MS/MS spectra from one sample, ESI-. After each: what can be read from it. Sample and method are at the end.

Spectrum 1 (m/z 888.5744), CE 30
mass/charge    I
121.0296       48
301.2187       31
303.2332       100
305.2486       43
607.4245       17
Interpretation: Tentatively the lipid PC 40:8 (C48H80NO8P, [M+CH3COO]-). This scan alone may not settle the call. (p = 0.53). RT = 546 s.
Annotated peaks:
  121.0296 = C7H5O2-
  303.2332 = C20H31O2-
  305.2486 = C20H33O2-
  607.4245 = C38H57NO5-•

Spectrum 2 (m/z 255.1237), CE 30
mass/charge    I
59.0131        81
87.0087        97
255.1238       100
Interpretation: Tentative composition C13H19O5-. This scan alone may not settle the call. (p = 0.80) The spectrum may be mixed. RT = 546 s.
Annotated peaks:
  59.0131 = C2H3O2-
  87.0087 = C3H3O3-
  255.1238 = C13H19O5- (precursor)

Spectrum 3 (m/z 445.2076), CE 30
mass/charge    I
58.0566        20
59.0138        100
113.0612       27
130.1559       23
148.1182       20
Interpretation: Ion formula C21H33O10-; adduct and structure open. This scan alone may not settle the call. (p = 0.91) The spectrum may be mixed. RT = 547 s.
Annotated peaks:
  59.0138 = C2H3O2-
  113.0612 = C6H9O2-

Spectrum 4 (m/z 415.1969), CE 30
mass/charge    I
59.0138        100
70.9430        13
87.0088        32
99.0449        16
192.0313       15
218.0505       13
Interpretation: Tentative composition C20H31O9-. (p = 0.65) The spectrum may be mixed. RT = 545 s.
Annotated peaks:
  59.0138 = C2H3O2-
  87.0088 = C3H3O3-
  99.0449 = C5H7O2-

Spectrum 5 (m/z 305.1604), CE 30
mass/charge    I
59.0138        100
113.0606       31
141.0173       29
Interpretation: Tentative composition C14H25O7-. This scan alone may not settle the call. (p = 0.74). RT = 547 s.
Annotated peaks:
  59.0138 = C2H3O2-
  113.0606 = C6H9O2-

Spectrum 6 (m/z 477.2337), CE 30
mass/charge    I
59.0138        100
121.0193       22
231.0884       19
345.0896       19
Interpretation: Tentative composition C22H37O11-. (p = 0.85) The spectrum may be mixed. RT = 547 s.
Annotated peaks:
  59.0138 = C2H3O2-
  231.0884 = C10H15O6-

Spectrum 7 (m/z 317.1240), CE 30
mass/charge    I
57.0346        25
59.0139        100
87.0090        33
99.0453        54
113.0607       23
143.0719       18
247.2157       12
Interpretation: Tentative composition C14H21O8-. (p = 0.57) The spectrum may be mixed. RT = 547 s.
Annotated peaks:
  57.0346 = C3H5O-
  59.0139 = C2H3O2-
  87.0090 = C3H3O3-
  99.0453 = C5H7O2-
  113.0607 = C6H9O2-
  143.0719 = C7H11O3-

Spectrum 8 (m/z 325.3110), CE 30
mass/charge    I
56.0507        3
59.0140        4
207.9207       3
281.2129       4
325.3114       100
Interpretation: Ion formula C21H41O2-; adduct and structure open. This scan alone may not settle the call. RT = 547 s

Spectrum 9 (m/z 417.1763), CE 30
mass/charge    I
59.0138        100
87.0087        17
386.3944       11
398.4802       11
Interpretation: Tentative composition C19H29O10-. (p = 0.86) The spectrum may be mixed. RT = 544 s.
Annotated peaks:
  59.0138 = C2H3O2-
  87.0087 = C3H3O3-

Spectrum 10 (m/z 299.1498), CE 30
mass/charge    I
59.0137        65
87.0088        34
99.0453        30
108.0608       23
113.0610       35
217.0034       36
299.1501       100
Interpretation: Tentative composition C15H23O6-. This scan alone may not settle the call. (p = 0.73) The spectrum may be mixed. RT = 545 s.
Annotated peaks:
  59.0137 = C2H3O2-
  87.0088 = C3H3O3-
  99.0453 = C5H7O2-
  113.0610 = C6H9O2-
  299.1501 = C15H23O6- (precursor)

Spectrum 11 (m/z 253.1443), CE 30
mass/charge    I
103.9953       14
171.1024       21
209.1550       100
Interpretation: Ion C14H21O4-, likely [M-H]- of C14H22O4; structure open. (p = 0.78) The spectrum may be mixed. RT = 545 s.
Possible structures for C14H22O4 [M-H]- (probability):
  26% C=C1C(=O)OC(CCCCCCCC)C1C(=O)O
  5% 4-methyl-2-octyl-5-oxo-2H-furan-3-carboxylic acid, CCCCCCCCC1OC(=O)C(C)=C1C(=O)O
  69% other
Annotated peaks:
  171.1024 = C9H15O3-
  209.1550 = C13H21O2-

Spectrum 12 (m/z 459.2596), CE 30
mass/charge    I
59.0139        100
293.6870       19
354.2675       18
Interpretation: Tentative composition C23H39O9-. This scan alone may not settle the call. (p = 0.71) The spectrum may be mixed. RT = 546 s.
Annotated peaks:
  59.0139 = C2H3O2-

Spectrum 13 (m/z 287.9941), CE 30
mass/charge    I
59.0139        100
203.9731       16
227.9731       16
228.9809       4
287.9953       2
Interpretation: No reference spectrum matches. Ranked ion formulas (unconfirmed): C8H8N3O5P2- (100% of fragment height); C6H11NO8PS- (96% of fragment height). If right, neutral C8H9N3O5P2, [M-H]-. If C8H8N3O5P2-: main product ions: 227.9731 C6H4N3O3P2-, 203.9731 C4H4N3O3P2-, 59.0139 C2H3O2-. Neutral losses: C2H4O2 to 227.9731. RT = 545 s

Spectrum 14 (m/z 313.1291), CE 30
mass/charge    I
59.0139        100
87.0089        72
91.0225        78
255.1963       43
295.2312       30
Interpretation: Tentative composition C15H21O7-. This scan alone may not settle the call. (p = 0.83) The spectrum may be mixed. RT = 547 s.
Annotated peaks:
  59.0139 = C2H3O2-
  87.0089 = C3H3O3-

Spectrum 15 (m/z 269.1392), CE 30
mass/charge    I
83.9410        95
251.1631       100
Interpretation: Tentative composition C14H21O5-. This scan alone may not settle the call. The spectrum may be mixed. RT = 547 s

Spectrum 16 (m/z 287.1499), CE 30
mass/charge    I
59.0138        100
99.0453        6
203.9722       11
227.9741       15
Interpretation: Tentative composition C14H23O6-. (p = 0.57) The spectrum may be mixed. RT = 546 s.
Annotated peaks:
  59.0138 = C2H3O2-
  99.0453 = C5H7O2-

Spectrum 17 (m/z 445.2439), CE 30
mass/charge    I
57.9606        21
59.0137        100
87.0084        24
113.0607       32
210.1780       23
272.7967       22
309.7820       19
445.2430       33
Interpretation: Tentative composition C22H37O9-. (p = 0.75) The spectrum may be mixed. RT = 546 s.
Annotated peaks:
  59.0137 = C2H3O2-
  87.0084 = C3H3O3-
  113.0607 = C6H9O2-
  445.2430 = C22H37O9- (precursor)

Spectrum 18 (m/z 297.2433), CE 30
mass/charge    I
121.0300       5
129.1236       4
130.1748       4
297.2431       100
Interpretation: Tentative composition C18H33O3-. RT = 547 s

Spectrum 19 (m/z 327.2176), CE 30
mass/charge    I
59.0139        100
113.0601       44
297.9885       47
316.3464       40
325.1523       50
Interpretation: Tentative composition C18H31O5-. (p = 0.53) The spectrum may be mixed. RT = 546 s.
Annotated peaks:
  59.0139 = C2H3O2-
  113.0601 = C6H9O2-

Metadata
Organism or sample type: Caenorhabditis elegans
Mass spectrometer: Thermo Orbitrap ID-X Tribrid
Time: day 1 adult
Method: negative mode lipidomics, C18
Material: whole worms (day 1 adults)
Medium: NGM plates with OP50, 51 mM NaCl
Genotype: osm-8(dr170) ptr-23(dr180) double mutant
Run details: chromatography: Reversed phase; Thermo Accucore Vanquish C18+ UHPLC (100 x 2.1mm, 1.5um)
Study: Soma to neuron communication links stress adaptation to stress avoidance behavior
